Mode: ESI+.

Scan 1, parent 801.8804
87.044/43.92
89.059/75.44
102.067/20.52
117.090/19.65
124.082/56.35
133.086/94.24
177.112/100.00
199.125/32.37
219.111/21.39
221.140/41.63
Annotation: Small ions: 89.059 C4H9O2+, 87.044 C4H7O2+. Possible markers: 89.059 (polyethylene glycol unit). RT 264 s.

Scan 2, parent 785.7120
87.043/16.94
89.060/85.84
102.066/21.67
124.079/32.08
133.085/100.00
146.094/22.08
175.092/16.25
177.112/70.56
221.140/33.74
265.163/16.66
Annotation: Small ions: 89.060 C4H9O2+, 87.043 C4H7O2+. Possible markers: 89.060 (polyethylene glycol unit). RT 254 s.

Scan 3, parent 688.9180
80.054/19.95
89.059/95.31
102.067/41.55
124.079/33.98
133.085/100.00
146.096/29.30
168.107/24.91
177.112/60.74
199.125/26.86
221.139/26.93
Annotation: Small ions: 89.059 C4H9O2+. Possible markers: 89.059 (polyethylene glycol unit). RT 265 s.

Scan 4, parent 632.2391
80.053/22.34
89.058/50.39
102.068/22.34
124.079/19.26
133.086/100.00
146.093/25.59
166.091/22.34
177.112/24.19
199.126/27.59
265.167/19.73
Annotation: Small ions: 89.058 C4H9O2+. Possible markers: 89.058 (polyethylene glycol unit). RT 267 s.

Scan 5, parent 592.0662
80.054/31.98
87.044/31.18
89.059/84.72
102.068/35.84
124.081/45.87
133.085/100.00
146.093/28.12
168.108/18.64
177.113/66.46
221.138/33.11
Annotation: Small ions: 89.059 C4H9O2+, 87.044 C4H7O2+. Possible markers: 89.059 (polyethylene glycol unit). RT 265 s.

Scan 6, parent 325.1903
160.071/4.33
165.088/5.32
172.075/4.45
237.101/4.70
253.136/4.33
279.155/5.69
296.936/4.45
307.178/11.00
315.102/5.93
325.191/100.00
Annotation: Ion formula probably C20H25N2O2+. RT 144 s.

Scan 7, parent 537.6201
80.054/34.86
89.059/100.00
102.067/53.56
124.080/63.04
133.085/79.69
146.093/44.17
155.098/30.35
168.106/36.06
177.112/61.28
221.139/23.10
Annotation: Small ions: 89.059 C4H9O2+. Possible markers: 89.059 (polyethylene glycol unit). RT 262 s.

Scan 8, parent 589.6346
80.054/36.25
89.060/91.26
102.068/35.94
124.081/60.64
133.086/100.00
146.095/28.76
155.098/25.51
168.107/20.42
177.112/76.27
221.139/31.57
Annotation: Small ions: 89.060 C4H9O2+. Possible markers: 89.060 (polyethylene glycol unit). RT 264 s.

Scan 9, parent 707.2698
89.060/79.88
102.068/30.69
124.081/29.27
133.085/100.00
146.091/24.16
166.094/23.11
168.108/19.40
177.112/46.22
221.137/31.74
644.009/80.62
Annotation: Small ions: 146.091 C5H12N3O2+, 89.060 C4H9O2+. Possible markers: 89.060 (polyethylene glycol unit). RT 266 s.

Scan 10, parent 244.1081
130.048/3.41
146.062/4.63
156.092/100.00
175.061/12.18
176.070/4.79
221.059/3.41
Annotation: Candidate ion formulas, none certain: C13H14N3O2+ (43% of fragment height). RT 113 s.

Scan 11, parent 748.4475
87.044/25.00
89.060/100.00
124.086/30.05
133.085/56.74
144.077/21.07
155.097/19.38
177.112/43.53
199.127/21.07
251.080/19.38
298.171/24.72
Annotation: Small ions: 89.060 C4H9O2+, 87.044 C4H7O2+. Possible markers: 89.060 (polyethylene glycol unit). RT 252 s.

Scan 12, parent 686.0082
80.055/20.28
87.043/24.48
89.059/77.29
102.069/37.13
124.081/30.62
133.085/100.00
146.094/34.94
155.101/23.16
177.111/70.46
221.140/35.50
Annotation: Small ions: 89.059 C4H9O2+, 87.043 C4H7O2+. Possible markers: 89.059 (polyethylene glycol unit). RT 258 s.

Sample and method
Species: Homo sapiens
Instrument: impact
Sample: material: feces; method: C18 reverse phase, ESI positive, Maxis Impact HD; extract: ethanol-water (9:1); time: day 12; clinical group: healthy
Study: Malawi Legume Study
Repository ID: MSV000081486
